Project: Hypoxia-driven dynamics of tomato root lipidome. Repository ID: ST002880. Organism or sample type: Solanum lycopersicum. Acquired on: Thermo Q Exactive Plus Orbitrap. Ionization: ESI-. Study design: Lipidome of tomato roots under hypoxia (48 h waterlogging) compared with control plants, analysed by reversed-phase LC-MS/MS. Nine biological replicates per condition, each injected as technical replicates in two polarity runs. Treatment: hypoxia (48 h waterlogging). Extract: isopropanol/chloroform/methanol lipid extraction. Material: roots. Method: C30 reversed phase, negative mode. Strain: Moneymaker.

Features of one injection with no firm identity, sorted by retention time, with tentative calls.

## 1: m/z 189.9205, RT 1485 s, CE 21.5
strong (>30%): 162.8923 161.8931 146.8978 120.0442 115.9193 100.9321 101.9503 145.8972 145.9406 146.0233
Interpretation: Likely inorganic or metal-containing ion.

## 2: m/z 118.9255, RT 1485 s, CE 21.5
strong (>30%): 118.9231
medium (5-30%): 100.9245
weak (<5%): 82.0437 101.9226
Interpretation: Likely inorganic or metal-containing ion. This scan alone may not settle the call. The spectrum may be mixed.

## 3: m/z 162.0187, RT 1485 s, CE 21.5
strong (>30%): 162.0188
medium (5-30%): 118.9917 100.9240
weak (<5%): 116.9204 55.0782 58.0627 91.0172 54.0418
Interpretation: Likely inorganic or metal-containing ion. This scan alone may not settle the call.

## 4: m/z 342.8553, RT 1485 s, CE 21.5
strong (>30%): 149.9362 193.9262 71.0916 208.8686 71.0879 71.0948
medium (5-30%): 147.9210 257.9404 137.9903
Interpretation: Likely inorganic or metal-containing ion.

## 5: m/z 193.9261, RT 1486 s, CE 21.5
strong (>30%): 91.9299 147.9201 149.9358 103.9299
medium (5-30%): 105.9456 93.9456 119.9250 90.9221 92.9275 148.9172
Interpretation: Likely inorganic or metal-containing ion.

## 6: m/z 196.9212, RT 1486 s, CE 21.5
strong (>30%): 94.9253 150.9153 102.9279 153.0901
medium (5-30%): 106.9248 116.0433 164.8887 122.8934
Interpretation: Likely inorganic or metal-containing ion. This scan alone may not settle the call.

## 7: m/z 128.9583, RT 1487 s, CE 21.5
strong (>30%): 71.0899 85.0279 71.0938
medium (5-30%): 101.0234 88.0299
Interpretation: Likely inorganic or metal-containing ion. This scan alone may not settle the call. The spectrum may be mixed.

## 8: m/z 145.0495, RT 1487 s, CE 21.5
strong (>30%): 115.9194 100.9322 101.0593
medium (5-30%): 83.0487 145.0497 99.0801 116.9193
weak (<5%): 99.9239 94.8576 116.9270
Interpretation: Likely inorganic or metal-containing ion. This scan alone may not settle the call. The spectrum may be mixed.
